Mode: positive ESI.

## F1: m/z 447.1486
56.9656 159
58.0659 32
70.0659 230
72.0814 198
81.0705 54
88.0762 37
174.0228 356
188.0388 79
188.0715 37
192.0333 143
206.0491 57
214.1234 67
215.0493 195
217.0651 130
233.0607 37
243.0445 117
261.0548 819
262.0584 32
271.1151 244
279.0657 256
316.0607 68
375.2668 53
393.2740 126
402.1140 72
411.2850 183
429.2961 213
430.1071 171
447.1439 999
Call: Ranked ion formulas (unconfirmed): C24H23N4O3S+ (score 0.15, explains 65%). Small ions: 81.0705 C6H9+, 72.0814 C4H10N+, 70.0659 C4H8N+. Often a marker: 70.0659 (proline immonium); isomers are possible. The spectrum may be mixed. Eluted at 5.3 min. Energy setting: 40.

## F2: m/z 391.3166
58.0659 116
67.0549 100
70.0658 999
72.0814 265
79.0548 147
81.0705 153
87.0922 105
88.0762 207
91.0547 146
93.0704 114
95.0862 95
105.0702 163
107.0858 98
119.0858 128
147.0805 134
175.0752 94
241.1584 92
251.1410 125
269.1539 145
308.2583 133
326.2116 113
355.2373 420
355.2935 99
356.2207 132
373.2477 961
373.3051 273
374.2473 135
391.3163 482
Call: Small ions: 88.0762 C4H10NO+, 72.0814 C4H10N+, 70.0658 C4H8N+. Often a marker: 70.0658 (proline immonium); isomers are possible. The spectrum may be mixed. Eluted at 5.7 min. Energy setting: 40.

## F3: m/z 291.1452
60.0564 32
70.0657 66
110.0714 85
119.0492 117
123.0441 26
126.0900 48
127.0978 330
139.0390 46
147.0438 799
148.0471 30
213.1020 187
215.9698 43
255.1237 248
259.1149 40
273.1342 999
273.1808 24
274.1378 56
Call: Best ion formula, uncertain: C14H19N4O3+. Estimated probability 0.74. Eluted at 5.2 min. Energy setting: 40.

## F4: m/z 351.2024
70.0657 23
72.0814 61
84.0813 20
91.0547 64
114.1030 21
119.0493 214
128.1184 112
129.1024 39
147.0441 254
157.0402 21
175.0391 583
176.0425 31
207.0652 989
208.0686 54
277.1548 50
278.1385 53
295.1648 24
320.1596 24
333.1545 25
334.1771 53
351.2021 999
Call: Ion C17H27N4O4+, likely [M+H]+ of C17H26N4O4; structure open. Class: Cinnamic acids and derivatives. Estimated probability 0.83. Eluted at 5.2 min. Energy setting: 40.
Chance of each structure for C17H26N4O4 [M+H]+: CNC(=N)NCCCCNC(=O)C=Cc1cc(OC)c(O)c(OC)c1 (in silico), p=11%; none of these, p=89%

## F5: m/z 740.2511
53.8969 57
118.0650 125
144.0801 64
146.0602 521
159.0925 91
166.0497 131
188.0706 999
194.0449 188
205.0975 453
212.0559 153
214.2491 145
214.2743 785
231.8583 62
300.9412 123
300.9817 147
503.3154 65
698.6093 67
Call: Small ions: 159.0925 C10H11N2+, 118.0650 C8H8N+. Eluted at 5.3 min. Energy setting: 40.

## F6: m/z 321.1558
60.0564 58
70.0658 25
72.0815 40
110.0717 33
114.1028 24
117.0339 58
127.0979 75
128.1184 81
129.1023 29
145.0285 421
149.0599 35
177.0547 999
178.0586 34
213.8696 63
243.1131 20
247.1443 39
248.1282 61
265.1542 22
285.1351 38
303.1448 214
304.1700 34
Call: Best ion formula, uncertain: C15H21N4O4+. Estimated probability 0.76. The spectrum may be mixed. Eluted at 5.3 min. Energy setting: 40.

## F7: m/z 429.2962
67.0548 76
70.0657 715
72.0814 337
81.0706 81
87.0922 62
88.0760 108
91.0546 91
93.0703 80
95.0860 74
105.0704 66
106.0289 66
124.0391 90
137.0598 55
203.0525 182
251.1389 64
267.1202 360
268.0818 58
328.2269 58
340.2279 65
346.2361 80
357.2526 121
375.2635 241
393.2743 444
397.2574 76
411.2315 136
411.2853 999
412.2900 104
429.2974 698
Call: Best ion formula, uncertain: C22H41N2O6+. Estimated probability 0.63. The spectrum may be mixed. Eluted at 5.7 min. Energy setting: 40.

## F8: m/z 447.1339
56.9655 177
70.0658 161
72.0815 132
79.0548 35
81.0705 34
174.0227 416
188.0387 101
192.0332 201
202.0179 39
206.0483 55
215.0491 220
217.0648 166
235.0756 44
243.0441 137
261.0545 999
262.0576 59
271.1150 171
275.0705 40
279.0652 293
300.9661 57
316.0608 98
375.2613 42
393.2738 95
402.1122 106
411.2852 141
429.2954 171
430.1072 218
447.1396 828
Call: Ranked ion formulas (unconfirmed): C20H23N4O6S+ (score 0.40, explains 79%). Small ions: 72.0815 C4H10N+, 70.0658 C4H8N+. Often a marker: 70.0658 (proline immonium); isomers are possible. Eluted at 5.3 min. Energy setting: 40.

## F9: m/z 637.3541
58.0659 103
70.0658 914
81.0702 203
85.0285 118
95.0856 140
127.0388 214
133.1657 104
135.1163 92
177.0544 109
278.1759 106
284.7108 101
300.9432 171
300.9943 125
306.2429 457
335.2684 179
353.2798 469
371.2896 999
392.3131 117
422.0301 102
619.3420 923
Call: Ranked ion formulas (unconfirmed): C25H59N4O8P2S+ (score 0.17, explains 84%). Small ions: 95.0856 C7H11+, 81.0702 C6H9+, 70.0658 C4H8N+. Often a marker: 70.0658 (proline immonium); isomers are possible. Eluted at 5.9 min. Energy setting: 40.

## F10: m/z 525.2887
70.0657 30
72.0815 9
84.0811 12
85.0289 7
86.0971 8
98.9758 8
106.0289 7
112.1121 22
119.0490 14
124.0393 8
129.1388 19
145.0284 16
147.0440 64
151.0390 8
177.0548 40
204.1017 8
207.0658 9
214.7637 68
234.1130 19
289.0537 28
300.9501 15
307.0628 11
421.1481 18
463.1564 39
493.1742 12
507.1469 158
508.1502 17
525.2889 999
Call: Small ions: 129.1388 C7H17N2+, 112.1121 C7H14N+, 70.0657 C4H8N+. Often a marker: 70.0657 (proline immonium); isomers are possible. The spectrum may be mixed. Eluted at 5.5 min. Energy setting: 40.

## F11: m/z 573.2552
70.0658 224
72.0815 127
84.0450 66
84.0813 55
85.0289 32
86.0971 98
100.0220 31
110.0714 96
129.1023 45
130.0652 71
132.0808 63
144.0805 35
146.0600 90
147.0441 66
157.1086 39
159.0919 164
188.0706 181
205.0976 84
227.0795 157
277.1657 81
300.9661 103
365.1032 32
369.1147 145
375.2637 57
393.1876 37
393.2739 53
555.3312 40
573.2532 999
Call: Small ions: 159.0919 C10H11N2+, 72.0815 C4H10N+, 70.0658 C4H8N+. Often a marker: 159.0919 (tryptophan immonium), 70.0658 (proline immonium); isomers are possible. Eluted at 5.3 min. Energy setting: 40.

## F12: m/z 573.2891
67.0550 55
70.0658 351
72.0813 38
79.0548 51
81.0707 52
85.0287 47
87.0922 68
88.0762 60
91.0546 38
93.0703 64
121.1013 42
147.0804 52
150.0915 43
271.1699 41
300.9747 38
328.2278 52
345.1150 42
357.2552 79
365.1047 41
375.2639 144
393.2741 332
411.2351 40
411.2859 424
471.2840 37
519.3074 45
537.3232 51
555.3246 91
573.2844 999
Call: Ranked ion formulas (unconfirmed): C22H46N4O11P+ (score 0.13, explains 88%). Small ions: 93.0703 C7H9+, 87.0922 C4H11N2+, 70.0658 C4H8N+. Often a marker: 70.0658 (proline immonium); isomers are possible. The spectrum may be mixed. Eluted at 5.6 min. Energy setting: 40.

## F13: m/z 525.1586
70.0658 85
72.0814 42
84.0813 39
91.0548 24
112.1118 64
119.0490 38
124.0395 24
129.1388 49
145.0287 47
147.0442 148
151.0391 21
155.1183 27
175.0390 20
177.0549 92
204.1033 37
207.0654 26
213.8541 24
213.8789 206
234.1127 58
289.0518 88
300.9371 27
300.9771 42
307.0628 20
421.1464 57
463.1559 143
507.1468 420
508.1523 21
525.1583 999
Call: Small ions: 129.1388 C7H17N2+, 112.1118 C7H14N+, 70.0658 C4H8N+. Often a marker: 70.0658 (proline immonium); isomers are possible. Eluted at 5.5 min. Energy setting: 40.

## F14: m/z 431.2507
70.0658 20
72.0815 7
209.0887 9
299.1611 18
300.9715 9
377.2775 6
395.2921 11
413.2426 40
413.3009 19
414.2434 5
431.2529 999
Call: Best ion formula, uncertain: C22H36N2NaO5+. Another ion of the same compound would help confirm this. Estimated probability 0.65. Eluted at 5.6 min. Energy setting: 40.

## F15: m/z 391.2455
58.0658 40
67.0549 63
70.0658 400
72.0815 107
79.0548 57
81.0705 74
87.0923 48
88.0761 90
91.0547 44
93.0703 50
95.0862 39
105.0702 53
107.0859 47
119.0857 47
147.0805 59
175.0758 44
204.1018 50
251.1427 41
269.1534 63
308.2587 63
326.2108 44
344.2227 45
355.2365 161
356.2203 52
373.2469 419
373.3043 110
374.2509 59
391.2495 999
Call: Small ions: 88.0761 C4H10NO+, 72.0815 C4H10N+, 70.0658 C4H8N+. Often a marker: 70.0658 (proline immonium); isomers are possible. The spectrum may be mixed. Eluted at 5.8 min. Energy setting: 40.

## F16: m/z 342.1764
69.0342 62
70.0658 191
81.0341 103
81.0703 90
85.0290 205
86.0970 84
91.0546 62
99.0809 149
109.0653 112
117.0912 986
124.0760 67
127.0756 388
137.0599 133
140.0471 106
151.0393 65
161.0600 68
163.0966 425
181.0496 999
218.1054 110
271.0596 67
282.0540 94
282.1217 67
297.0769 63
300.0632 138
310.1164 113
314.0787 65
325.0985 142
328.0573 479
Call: Ion C13H28NO9+, likely [M+NH4]+ of C13H24O9; structure open. Another ion of the same compound would help confirm this. Estimated probability 0.89. Eluted at 5.4 min. Energy setting: 40.

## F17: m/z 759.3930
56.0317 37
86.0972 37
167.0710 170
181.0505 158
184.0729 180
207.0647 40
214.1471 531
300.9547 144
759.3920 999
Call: Small ions: 167.0710 C9H11O3+, 86.0972 C5H12N+. Eluted at 5.8 min. Energy setting: 40.

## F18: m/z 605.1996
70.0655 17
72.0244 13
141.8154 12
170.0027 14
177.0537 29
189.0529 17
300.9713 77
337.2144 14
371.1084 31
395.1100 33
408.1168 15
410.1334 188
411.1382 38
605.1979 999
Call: Ion C31H34NaO11+, likely [M+Na]+ of C31H34O11; structure open. Class: 2-arylbenzofuran flavonoids. This scan alone may not settle the call. Estimated probability 0.92. Eluted at 5.8 min. Energy setting: 40.
Chance of each structure for C31H34O11 [M+Na]+: COc1cc(C(=O)C(CO)Oc2c(OC)cc(C3Oc4c(OC)cc(C=CCO)cc4C3CO)cc2OC)ccc1O (in silico), p=17%; none of these, p=83%

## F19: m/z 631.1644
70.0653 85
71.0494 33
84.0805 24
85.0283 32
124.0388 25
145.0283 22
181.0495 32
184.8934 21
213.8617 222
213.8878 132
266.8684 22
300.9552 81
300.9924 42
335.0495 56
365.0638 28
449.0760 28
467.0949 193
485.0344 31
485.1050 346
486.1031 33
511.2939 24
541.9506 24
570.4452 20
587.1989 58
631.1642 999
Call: Small ions: 85.0283 C4H5O2+, 71.0494 C4H7O+, 70.0653 C4H8N+. Often a marker: 70.0653 (proline immonium); isomers are possible. Eluted at 5.5 min. Energy setting: 40.

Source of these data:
Sample origin: Triticum aestivum
Acquired on: Thermo Q Exactive HF-X Orbitrap
Extract: 80% methanol
Strain: Zhoumai 22
Material: grain
Method: positive polarity, C18
Sample: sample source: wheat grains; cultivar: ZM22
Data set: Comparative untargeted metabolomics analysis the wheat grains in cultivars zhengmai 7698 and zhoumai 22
